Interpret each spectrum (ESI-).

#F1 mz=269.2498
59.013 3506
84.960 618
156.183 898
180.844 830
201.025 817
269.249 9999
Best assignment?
Ion formula probably C17H33O2-. The spectrum may be mixed. It comes off at 1.9 min. Collision energy 24.

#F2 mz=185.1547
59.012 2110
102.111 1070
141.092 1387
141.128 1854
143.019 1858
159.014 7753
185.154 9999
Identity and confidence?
Ion formula probably C11H21O2-. A better scan would help confirm this. The spectrum may be mixed. It comes off at 1.9 min. Collision energy 24.

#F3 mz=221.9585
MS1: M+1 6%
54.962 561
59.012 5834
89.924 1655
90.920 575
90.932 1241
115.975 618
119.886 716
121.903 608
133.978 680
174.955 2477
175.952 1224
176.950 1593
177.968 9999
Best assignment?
Reads as inorganic or metal-containing ion. It comes off at 2.2 min. Collision energy 24.

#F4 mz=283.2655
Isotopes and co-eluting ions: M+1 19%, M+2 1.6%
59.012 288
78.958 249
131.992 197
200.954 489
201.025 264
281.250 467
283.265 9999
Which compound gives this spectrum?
Ion C18H35O2-, likely [M-H]- of C18H36O2; structure open. It comes off at 1.8 min. Collision energy 24.

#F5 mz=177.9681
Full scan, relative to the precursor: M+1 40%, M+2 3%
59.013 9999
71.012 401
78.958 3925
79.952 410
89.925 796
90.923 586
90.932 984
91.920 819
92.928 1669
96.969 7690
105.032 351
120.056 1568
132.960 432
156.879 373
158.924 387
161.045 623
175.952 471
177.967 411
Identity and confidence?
Reads as inorganic or metal-containing ion. It comes off at 1.9 min. Collision energy 24.

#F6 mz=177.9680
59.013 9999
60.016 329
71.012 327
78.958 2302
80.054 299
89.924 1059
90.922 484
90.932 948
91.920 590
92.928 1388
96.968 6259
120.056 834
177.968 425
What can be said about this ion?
Reads as inorganic or metal-containing ion. The spectrum may be mixed. It comes off at 2.1 min. Collision energy 24.

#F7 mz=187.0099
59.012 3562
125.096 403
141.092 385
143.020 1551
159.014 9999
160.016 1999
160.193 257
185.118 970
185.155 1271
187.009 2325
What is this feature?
Mass differences fit CO to 159.014, CO2 to 143.020. It comes off at 2.1 min. Collision energy 24.

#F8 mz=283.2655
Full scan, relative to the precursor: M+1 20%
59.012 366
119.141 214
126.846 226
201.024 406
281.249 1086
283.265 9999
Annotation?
Ion C18H35O2-, likely [M-H]- of C18H36O2; structure open. It comes off at 2.0 min. Collision energy 24.

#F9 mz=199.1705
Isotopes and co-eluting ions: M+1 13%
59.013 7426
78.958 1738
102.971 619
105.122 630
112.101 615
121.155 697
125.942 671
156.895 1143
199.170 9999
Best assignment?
Ion formula probably C12H23O2-. A better scan would help confirm this. It comes off at 2.1 min. Collision energy 24.

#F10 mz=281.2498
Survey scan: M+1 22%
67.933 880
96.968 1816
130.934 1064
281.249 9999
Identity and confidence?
Ion formula probably C18H33O2-. It comes off at 2.0 min. Collision energy 24.

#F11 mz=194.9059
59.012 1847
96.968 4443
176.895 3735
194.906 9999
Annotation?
Reads as inorganic or metal-containing ion. A better scan would help confirm this. It comes off at 2.1 min. Collision energy 24.

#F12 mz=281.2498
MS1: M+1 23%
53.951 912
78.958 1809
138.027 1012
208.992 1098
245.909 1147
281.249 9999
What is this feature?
Ion formula probably C18H33O2-. It comes off at 2.1 min. Collision energy 24.

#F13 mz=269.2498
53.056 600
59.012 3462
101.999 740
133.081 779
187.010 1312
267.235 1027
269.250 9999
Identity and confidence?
Ion C17H33O2-, likely [M-H]- of C17H34O2; structure open. The spectrum may be mixed. It comes off at 2.1 min. Collision energy 24.

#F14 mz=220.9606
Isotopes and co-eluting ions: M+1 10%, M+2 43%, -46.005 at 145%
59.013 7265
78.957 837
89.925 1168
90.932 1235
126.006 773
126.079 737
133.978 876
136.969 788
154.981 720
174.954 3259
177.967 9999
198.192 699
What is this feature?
Reads as inorganic or metal-containing ion. It comes off at 2.0 min. Collision energy 24.

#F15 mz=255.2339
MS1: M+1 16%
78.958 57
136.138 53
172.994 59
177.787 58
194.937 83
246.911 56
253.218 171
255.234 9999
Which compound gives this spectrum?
Ion C16H31O2-, likely [M-H]- of C16H32O2; structure open. It comes off at 1.9 min. Collision energy 24.

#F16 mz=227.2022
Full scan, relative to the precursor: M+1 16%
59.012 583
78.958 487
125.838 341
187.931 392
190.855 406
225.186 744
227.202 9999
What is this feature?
Ion formula probably C14H27O2-. A better scan would help confirm this. It comes off at 2.1 min. Collision energy 24.

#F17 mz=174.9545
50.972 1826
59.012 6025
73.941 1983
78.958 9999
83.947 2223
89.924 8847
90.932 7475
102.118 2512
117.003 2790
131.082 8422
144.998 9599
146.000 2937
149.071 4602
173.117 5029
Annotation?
Reads as inorganic or metal-containing ion. The spectrum may be mixed. It comes off at 1.8 min. Collision energy 24.

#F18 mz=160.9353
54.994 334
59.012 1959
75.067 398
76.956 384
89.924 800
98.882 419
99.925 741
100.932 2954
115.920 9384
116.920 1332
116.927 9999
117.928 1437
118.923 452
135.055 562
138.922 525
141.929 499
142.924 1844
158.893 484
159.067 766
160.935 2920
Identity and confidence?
Reads as inorganic or metal-containing ion. The spectrum may be mixed. It comes off at 2.0 min. Collision energy 24.

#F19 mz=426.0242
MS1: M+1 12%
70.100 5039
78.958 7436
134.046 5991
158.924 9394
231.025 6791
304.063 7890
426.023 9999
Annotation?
The ion is C10H14N5O10P2-. It comes off at 1.9 min. Collision energy 24.

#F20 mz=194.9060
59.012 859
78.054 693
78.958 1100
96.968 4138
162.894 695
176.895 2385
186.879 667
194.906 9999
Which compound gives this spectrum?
Reads as inorganic or metal-containing ion. It comes off at 2.0 min. Collision energy 24.

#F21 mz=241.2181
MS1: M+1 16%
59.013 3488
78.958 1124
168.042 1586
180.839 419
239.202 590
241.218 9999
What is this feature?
Ion formula probably C15H29O2-. It comes off at 1.9 min. Collision energy 24.

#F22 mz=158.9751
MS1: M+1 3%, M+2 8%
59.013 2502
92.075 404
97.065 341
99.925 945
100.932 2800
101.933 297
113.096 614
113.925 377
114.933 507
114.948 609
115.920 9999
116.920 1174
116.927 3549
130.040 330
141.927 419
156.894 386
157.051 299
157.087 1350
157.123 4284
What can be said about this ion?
Reads as inorganic or metal-containing ion. It comes off at 1.9 min. Collision energy 24.

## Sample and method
Sample origin: Homo sapiens
MS platform: Thermo Q Exactive Orbitrap
Genotype: IFITM3 overexpression
Material: cultured cells
Strain: THP1
Sample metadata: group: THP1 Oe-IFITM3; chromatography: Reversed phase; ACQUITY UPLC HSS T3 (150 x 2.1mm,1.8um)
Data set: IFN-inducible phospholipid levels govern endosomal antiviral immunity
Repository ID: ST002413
